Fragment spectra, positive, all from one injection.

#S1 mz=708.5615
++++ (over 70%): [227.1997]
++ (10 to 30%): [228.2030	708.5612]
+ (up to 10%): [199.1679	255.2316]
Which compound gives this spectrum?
C38H78NO10+; most likely C38H74O10 as [M+NH4]+. No structure assigned. Elutes at 8.3 min.
Chance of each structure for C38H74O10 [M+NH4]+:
- CCCCCCCCCCCC(=O)OCCOCCOCCOCCOCCOCCOCCOC(=O)CCCCCCCCCCC (0.30)
- not listed (0.70)

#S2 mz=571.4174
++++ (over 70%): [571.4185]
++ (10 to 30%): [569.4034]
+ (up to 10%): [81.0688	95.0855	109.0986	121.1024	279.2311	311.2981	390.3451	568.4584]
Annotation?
Fragments with one fitting formula: 95.0855 C7H11+, 81.0688 C6H9+. Elutes at 7.5 min.

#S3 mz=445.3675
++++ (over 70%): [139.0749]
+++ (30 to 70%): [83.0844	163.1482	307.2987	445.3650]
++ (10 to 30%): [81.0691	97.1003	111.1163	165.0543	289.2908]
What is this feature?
Assigned ions: 307.2987 C21H39O+, 165.0543 C9H9O3+, 139.0749 C8H11O2+, 83.0844 C6H11+. C29H49O3+; most likely C29H48O3 as [M+H]+. No structure assigned. Elutes at 8.4 min.

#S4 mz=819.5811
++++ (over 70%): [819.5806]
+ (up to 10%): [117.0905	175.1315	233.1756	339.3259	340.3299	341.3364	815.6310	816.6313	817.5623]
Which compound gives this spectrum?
No confident match or formula. Elutes at 7.8 min.

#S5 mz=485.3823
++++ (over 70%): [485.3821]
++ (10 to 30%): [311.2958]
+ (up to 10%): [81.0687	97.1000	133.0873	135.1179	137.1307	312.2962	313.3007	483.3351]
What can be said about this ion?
Best ion formula, uncertain: C28H53O6+. Another ion of the same compound would help confirm this. Elutes at 7.1 min.

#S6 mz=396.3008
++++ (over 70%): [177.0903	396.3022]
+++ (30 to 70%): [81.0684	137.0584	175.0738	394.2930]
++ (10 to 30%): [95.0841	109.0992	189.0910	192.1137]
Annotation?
Fragments with one fitting formula: 95.0841 C7H11+. Elutes at 7.5 min.

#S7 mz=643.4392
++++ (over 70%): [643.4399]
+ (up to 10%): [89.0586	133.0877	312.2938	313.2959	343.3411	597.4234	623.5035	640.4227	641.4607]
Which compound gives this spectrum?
Best ion formula, uncertain: C33H64NaO10+. Another ion of the same compound would help confirm this. Elutes at 7.6 min.

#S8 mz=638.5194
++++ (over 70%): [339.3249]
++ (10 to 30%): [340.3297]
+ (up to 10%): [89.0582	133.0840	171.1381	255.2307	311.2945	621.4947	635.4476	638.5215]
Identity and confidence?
Fragment formulas: 339.3249 C22H43O2+, 255.2307 C16H31O2+. C34H72NO9+; most likely C34H68O9 as [M+NH4]+. No structure assigned. Elutes at 7.9 min.
Chance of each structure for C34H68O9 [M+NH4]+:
- CCCCCCCCCCCCCCCCCCCC(=O)OCCOCCOCCOCCOCCOCCOCCO (in silico) (0.19)
- not listed (0.81)

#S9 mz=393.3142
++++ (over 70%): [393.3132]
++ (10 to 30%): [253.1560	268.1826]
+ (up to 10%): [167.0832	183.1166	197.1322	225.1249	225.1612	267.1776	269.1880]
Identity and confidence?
Fragments: 253.1560 C18H21O+, 225.1612 C17H21+, 225.1249 C16H17O+, 197.1322 C15H17+, 183.1166 C14H15+. Best ion formula, uncertain: C28H41O+. Elutes at 8.4 min.

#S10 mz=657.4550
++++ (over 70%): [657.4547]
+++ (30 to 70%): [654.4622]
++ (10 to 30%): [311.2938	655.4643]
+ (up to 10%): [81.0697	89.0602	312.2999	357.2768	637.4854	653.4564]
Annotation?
Main product ions: 357.2768 C24H37O2+, 311.2938 C20H39O2+, 81.0697 C6H9+. C34H66NaO10+; most likely C34H66O10 as [M+Na]+. No structure assigned. Elutes at 7.7 min.

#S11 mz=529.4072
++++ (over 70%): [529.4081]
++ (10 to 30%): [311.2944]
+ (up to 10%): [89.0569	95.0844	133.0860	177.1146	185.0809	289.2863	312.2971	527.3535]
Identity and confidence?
Fragments with one fitting formula: 133.0860 C6H13O3+, 95.0844 C7H11+. Elutes at 7.0 min.

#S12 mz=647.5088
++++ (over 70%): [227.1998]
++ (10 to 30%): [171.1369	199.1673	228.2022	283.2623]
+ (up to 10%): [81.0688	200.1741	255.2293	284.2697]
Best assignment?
Best ion formula, uncertain: C36H71O9+. Another ion of the same compound would help confirm this. Elutes at 8.4 min.

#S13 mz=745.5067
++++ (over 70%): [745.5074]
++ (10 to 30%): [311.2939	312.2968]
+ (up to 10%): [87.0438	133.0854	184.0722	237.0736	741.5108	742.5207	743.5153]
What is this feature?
Fragment formulas: 311.2939 C20H39O2+, 237.0736 C12H13O5+, 133.0854 C6H13O3+, 87.0438 C4H7O2+. [M+Na]+ of C38H74O12; probably CCCCCCCCCCCCCCCCCC(=O)OCCOCCOCCOCCOCCOCCOCCOCCOCCOC(C)=O or a near isomer. Elutes at 7.6 min.
Chance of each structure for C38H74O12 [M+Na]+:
- CCCCCCCCCCCCCCCCCC(=O)OCCOCCOCCOCCOCCOCCOCCOCCOCCOC(C)=O (0.73)
- not listed (0.27)

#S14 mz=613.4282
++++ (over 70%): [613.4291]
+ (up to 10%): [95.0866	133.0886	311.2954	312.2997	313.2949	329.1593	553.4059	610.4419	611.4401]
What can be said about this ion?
Best ion formula, uncertain: C32H62NaO9+. Elutes at 7.7 min.

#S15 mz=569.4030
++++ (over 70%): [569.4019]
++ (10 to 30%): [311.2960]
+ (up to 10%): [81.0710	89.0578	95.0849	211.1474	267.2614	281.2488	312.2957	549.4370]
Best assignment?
Composition C30H58NaO8+; not identified further. Another ion of the same compound would help confirm this. Elutes at 7.5 min.

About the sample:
Source: Homo sapiens
Acquired on: maXis
Study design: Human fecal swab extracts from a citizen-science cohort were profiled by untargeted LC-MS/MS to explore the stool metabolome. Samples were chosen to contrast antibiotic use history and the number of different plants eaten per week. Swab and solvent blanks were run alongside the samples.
Extract: 90% ethanol
Material: feces (swab extract)
Project: AMG 500 09202016
Tags: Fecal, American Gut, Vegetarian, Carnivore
